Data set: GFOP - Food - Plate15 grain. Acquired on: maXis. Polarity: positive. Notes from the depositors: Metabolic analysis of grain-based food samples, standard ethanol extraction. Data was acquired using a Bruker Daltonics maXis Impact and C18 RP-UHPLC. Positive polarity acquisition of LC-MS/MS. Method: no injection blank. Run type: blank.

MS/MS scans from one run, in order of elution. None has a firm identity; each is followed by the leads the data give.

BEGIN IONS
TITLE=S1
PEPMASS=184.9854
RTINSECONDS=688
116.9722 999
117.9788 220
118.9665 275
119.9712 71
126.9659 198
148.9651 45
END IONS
Reads as inorganic or metal-containing ion.

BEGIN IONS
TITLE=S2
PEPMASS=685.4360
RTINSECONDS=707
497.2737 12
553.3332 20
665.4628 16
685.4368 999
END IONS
Best ion formula, uncertain: C42H63NaO4P+. This ion alone may not settle the call.

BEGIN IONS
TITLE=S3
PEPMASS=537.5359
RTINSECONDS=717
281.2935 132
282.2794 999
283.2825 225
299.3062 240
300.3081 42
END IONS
Tentatively N-[2-(hexadecanoylamino)ethyl]hexadecanamide, CCCCCCCCCCCCCCCC(=O)NCCNC(=O)CCCCCCCCCCCCCCC or a related isomer (C34H68N2O2, [M+H]+).
Candidates for C34H68N2O2 [M+H]+, with the chance of each: N-[2-(hexadecanoylamino)ethyl]hexadecanamide, CCCCCCCCCCCCCCCC(=O)NCCNC(=O)CCCCCCCCCCCCCCC 0.53; other 0.47
Peak assignments: 299.3062: C18H39N2O+; 282.2794: C18H36NO+; 281.2935: C18H37N2+

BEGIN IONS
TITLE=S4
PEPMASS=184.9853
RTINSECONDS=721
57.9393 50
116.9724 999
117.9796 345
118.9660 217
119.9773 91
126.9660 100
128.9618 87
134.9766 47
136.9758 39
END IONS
Reads as inorganic or metal-containing ion.

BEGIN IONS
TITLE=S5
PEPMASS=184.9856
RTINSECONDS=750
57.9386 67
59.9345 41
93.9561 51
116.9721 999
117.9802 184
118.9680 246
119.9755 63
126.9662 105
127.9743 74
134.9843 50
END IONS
Reads as inorganic or metal-containing ion.

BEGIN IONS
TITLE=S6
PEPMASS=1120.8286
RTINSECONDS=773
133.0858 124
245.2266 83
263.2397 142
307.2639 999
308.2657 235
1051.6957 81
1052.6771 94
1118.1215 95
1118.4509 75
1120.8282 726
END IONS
Formula: undetermined. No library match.

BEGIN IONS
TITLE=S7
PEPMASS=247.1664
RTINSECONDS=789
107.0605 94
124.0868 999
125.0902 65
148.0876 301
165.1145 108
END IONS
Best ion formula, uncertain: C12H19N6+.
Peak assignments: 148.0876: C8H10N3+; 124.0868: C6H10N3+; 107.0605: C6H7N2+

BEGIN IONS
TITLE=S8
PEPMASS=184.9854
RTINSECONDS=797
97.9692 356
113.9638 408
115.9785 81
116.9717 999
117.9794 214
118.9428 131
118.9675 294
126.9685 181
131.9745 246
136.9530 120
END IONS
Reads as inorganic or metal-containing ion.

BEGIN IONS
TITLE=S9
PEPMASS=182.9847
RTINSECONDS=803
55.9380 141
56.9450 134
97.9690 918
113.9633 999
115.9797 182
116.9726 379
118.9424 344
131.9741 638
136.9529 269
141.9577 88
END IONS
Reads as inorganic or metal-containing ion.
